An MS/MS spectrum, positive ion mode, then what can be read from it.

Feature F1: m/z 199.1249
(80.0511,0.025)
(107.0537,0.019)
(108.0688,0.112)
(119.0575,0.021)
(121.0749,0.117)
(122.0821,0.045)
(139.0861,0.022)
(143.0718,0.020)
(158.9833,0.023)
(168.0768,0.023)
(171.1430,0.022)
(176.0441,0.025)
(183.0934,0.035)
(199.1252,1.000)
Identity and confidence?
Composition C13H15N2+; not identified further. This scan alone may not settle the call. RT 3.4 min.

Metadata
Source: Escherichia coli
Acquired on: maXis 4G
Material: culture supernatant
Extract: solid-phase extraction, methanol eluate
Medium: tryptic soy broth
Study: AMG Bloom Attack
